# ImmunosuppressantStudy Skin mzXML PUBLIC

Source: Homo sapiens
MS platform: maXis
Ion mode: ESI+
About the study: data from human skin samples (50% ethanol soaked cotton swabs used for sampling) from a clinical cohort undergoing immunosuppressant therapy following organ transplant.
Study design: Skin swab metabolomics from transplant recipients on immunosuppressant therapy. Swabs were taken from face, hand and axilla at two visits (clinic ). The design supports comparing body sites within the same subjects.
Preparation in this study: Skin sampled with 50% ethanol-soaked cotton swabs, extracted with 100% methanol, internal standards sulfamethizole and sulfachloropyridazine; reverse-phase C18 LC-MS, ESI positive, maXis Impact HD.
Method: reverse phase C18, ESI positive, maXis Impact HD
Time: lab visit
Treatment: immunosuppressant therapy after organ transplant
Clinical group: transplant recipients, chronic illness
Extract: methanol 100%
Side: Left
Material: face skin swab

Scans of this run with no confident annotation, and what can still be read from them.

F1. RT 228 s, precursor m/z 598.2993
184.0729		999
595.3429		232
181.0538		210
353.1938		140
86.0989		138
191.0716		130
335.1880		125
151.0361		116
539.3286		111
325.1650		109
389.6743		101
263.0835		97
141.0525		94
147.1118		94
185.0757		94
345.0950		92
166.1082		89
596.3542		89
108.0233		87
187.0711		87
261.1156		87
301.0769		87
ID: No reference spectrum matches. No formula scored well. Fragments with one fitting formula: 147.1118 C6H15N2O2+.

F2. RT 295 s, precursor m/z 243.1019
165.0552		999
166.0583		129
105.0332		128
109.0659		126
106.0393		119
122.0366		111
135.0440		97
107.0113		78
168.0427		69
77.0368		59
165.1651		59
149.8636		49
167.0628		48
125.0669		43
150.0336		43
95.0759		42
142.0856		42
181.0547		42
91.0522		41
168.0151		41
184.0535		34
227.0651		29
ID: Likely formula C15H14O3 ([M+H]+, ion C15H15O3+). Class: Benzene and substituted derivatives. A better scan would help confirm this. (p = 0.90).
Fragment ions: 105.0332 C7H5O+ | 109.0659 C7H9O+ | 122.0366 C7H6O2+• | 135.0440 C8H7O2+ | 165.0552 C9H9O3+ (loss of C6H6)

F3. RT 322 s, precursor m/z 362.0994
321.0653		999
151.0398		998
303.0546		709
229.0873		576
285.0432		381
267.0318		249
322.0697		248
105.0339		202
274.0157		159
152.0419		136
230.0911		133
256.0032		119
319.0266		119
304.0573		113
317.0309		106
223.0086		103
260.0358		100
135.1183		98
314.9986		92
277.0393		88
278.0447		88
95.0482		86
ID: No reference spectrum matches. No formula scored well.

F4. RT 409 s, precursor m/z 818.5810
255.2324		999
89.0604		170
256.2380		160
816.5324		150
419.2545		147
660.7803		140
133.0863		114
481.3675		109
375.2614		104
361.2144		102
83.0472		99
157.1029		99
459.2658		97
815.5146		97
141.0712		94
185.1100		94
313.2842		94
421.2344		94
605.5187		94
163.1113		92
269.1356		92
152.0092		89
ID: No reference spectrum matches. No formula scored well. Fragments with one fitting formula: 133.0863 C6H13O3+, 89.0604 C4H9O2+. Commonly read as 89.0604 (polyethylene glycol unit), though other structures fit.

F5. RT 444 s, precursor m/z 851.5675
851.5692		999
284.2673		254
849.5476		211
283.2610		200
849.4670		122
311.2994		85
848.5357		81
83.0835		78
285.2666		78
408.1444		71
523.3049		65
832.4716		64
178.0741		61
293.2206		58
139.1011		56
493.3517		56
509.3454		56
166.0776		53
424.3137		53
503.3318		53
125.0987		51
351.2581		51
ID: Ion formula probably C42H84NaO15+. This ion alone may not settle the call.

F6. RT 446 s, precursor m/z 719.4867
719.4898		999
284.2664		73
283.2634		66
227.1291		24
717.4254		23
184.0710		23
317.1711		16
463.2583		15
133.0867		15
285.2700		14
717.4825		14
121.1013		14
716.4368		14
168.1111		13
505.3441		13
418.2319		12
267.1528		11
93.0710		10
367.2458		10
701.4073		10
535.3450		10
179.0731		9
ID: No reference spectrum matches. No formula scored well. Fragments with one fitting formula: 133.0867 C6H13O3+, 121.1013 C9H13+. Commonly read as 133.0867 (polyethylene glycol unit), though other structures fit.

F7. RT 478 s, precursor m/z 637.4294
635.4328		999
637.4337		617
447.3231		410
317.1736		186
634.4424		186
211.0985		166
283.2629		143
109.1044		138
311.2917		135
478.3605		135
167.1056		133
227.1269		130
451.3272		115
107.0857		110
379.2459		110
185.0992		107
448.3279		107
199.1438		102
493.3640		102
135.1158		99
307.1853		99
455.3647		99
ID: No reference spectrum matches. No formula scored well. Fragments with one fitting formula: 107.0857 C8H11+.

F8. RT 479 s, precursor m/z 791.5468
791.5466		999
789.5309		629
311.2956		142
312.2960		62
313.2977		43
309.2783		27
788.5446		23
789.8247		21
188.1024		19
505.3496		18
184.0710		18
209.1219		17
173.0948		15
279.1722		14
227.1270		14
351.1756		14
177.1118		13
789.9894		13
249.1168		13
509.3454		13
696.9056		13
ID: Ion formula probably C40H80NaO13+. This ion alone may not settle the call.

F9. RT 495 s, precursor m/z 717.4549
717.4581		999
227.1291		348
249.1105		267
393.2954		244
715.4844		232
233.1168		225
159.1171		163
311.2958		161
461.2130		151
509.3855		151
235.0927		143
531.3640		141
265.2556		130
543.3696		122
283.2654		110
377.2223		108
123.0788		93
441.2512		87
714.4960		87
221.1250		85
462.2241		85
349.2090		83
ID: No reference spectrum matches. No formula scored well. Fragments with one fitting formula: 159.1171 C12H15+.

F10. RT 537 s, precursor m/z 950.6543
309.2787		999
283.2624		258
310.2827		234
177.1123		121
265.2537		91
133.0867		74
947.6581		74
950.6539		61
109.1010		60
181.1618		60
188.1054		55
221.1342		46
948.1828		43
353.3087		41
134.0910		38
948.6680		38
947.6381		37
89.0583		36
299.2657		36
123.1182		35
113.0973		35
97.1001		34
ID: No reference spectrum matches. No formula scored well. Fragments with one fitting formula: 133.0867 C6H13O3+, 109.1010 C8H13+.

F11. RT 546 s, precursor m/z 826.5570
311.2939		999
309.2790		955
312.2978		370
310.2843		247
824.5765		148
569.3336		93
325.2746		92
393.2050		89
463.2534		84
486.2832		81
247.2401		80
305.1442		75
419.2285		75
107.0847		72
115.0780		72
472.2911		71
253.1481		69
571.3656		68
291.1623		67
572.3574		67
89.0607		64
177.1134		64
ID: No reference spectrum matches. No formula scored well. Fragments with one fitting formula: 89.0607 C4H9O2+.

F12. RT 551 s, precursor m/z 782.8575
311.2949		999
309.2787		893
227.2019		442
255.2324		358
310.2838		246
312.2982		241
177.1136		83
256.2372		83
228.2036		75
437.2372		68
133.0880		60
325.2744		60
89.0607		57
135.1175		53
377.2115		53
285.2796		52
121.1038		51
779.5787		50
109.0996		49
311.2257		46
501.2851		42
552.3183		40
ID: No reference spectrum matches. No formula scored well. Fragments with one fitting formula: 135.1175 C10H15+, 89.0607 C4H9O2+.

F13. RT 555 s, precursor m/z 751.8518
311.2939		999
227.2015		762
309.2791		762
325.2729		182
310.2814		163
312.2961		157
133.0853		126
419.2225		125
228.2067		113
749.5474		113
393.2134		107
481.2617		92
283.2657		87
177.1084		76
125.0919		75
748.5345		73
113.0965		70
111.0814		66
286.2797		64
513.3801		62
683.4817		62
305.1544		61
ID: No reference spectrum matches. No formula scored well. Fragments with one fitting formula: 113.0965 C7H13O+, 111.0814 C7H11O+.

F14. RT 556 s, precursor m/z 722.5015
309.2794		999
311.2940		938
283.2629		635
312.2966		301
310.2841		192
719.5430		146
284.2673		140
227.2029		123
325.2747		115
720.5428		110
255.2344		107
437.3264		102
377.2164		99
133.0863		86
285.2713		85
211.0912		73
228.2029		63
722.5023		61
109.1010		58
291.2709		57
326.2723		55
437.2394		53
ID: Ion formula probably C35H73NNaO12+. This ion alone may not settle the call. (p = 0.80).
Fragment ions: 109.1010 C8H13+ | 133.0863 C6H13O3+ | 283.2629 C18H35O2+ | 309.2794 C20H37O2+ | 311.2940 C20H39O2+ | 325.2747 C20H37O3+ | 722.5023 C35H73NNaO12+ precursor

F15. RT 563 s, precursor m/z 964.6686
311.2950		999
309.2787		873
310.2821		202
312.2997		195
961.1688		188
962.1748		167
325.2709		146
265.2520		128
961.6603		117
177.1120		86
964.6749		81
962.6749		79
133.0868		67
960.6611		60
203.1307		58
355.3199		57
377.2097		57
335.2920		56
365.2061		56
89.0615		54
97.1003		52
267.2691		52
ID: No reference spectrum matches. No formula scored well. Fragments with one fitting formula: 133.0868 C6H13O3+, 97.1003 C7H13+.
